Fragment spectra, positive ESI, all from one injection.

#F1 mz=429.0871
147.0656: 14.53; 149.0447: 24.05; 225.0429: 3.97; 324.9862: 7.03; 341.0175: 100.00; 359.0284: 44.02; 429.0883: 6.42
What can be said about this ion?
Likely siloxane background ion. (p = 0.95). RT = 21.5 min

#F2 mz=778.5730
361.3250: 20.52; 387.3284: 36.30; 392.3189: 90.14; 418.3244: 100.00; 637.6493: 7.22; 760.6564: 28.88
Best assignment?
Best ion formula, uncertain: C45H81NO7P+. RT = 21.7 min

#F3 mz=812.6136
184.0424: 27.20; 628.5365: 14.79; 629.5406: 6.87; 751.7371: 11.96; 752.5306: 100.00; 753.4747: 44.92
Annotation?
The ion is C46H87NO8P+. A better scan would help confirm this. RT = 21.8 min

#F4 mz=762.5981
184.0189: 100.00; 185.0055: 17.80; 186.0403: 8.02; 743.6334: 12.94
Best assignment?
Best ion formula, uncertain: C42H85NO8P+. Much of the strong signal is not assigned to this ion. RT = 21.8 min

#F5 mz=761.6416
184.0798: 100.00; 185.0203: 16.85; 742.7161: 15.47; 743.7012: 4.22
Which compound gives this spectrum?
Best ion formula, uncertain: C43H88N2O6P+. What was isolated is the M+2 isotope of that ion. RT = 21.8 min

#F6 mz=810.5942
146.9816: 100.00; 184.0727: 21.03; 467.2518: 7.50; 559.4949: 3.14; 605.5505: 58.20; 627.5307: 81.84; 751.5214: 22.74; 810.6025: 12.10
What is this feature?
The ion is C44H86NNaO8P+. A better scan would help confirm this. (p = 0.91). RT = 21.8 min.
Fragment ions: 810.6025 = precursor; 751.5214 = C41H77NaO8P+ loss of C3H9N; 627.5307 = C39H72NaO4+; 605.5505 = C39H73O4+; 467.2518 = C23H41NaO6P+; 146.9816 = C2H5NaO4P+

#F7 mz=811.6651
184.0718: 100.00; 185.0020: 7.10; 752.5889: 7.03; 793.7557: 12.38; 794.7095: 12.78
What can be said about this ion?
Best ion formula, uncertain: C47H92N2O6P+. RT = 22.0 min

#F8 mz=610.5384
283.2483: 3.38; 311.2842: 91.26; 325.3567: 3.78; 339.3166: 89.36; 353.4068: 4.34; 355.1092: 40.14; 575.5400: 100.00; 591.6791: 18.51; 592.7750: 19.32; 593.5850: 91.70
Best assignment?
The ion is C37H72NO5+. A better scan would help confirm this. Much of the strong signal is not assigned to this ion. RT = 22.1 min

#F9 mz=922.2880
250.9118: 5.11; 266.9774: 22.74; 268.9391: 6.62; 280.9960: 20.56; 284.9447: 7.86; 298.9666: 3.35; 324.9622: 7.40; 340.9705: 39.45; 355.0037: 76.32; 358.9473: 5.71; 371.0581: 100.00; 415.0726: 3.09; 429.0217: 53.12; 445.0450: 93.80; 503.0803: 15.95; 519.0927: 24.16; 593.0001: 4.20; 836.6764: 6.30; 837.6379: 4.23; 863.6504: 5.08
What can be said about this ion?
Likely siloxane background ion. A better scan would help confirm this. (p = 0.93). RT = 22.2 min

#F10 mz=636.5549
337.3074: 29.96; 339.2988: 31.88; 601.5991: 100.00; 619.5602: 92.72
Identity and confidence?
Likely inorganic or metal-containing ion. (p = 0.80). RT = 22.3 min

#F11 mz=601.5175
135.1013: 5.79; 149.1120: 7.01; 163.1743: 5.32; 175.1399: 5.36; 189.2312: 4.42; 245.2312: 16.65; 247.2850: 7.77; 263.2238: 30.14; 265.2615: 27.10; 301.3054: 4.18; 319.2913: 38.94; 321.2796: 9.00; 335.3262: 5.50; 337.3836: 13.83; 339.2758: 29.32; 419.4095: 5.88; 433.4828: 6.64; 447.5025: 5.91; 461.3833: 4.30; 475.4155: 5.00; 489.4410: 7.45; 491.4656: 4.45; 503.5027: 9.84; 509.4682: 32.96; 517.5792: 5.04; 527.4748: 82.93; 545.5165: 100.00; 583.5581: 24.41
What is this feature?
Best ion formula, uncertain: C39H69O4+. Much of the strong signal is not assigned to this ion. RT = 22.3 min

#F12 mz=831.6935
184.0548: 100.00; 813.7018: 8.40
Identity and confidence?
Best ion formula, uncertain: C47H96N2O7P+. A better scan would help confirm this. Much of the strong signal is not assigned to this ion. RT = 22.4 min

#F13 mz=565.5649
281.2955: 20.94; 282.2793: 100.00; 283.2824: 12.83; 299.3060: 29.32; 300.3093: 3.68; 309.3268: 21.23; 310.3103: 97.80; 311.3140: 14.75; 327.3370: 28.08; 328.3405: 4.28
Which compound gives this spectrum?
[M+H]+ of C36H72N2O2; probably N-[2-(hexadecanoylamino)ethyl]octadecanamide, CCCCCCCCCCCCCCCCCC(=O)NCCNC(=O)CCCCCCCCCCCCCCC or a near isomer. Class: Fatty Acyls. (p = 0.73). RT = 22.7 min.
Chance of each structure for C36H72N2O2 [M+H]+: N-[2-(hexadecanoylamino)ethyl]octadecanamide, CCCCCCCCCCCCCCCCCC(=O)NCCNC(=O)CCCCCCCCCCCCCCC 73%; other 27%
Fragment ions: 327.3370 = C20H43N2O+; 310.3103 = C20H40NO+; 309.3268 = C20H41N2+; 299.3060 = C18H39N2O+; 282.2793 = C18H36NO+; 281.2955 = C18H37N2+

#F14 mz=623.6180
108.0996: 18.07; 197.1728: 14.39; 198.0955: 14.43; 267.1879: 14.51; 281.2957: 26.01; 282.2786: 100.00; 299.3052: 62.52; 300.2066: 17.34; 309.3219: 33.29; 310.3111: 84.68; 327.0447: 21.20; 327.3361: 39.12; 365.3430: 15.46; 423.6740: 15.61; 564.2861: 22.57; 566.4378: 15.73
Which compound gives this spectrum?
Ranked ion formulas (unconfirmed): C38H79N4O2+ (55% of fragment height). RT = 22.7 min

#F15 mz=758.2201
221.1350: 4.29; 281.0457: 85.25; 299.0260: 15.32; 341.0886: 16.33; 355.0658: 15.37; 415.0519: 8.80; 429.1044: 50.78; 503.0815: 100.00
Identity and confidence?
Likely siloxane background ion. A better scan would help confirm this. (p = 0.92). RT = 22.7 min

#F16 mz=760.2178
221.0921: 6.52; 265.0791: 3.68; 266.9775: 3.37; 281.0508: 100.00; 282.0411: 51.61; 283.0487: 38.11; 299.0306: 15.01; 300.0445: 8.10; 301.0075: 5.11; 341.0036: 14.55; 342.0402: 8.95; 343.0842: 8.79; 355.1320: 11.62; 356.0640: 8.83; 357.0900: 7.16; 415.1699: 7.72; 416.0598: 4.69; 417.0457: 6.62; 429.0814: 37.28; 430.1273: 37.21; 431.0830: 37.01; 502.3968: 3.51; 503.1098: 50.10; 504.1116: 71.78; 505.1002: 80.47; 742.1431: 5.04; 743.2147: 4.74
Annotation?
Likely siloxane background ion. A better scan would help confirm this. (p = 0.93). RT = 22.7 min

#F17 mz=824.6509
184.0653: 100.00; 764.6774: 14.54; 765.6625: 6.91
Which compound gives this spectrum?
C48H91NO7P+; most likely C48H92NO8P as [M+H-H2O]+. No structure assigned. (p = 0.78). RT = 22.8 min

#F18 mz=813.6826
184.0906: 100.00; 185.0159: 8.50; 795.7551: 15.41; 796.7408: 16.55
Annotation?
Best ion formula, uncertain: C47H94N2O6P+. A better scan would help confirm this. Much of the strong signal is not assigned to this ion. RT = 22.9 min

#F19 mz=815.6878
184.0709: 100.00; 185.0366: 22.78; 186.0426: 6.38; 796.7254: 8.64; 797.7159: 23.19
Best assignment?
Best ion formula, uncertain: C47H94N2O6P+. What was isolated is the M+2 isotope of that ion. RT = 23.1 min

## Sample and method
Source: Homo sapiens
Preparation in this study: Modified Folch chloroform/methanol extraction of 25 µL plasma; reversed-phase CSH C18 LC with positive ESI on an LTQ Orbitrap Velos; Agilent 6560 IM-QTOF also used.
Extract: modified Folch chloroform/methanol
Method: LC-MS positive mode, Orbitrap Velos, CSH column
Material: plasma
Title: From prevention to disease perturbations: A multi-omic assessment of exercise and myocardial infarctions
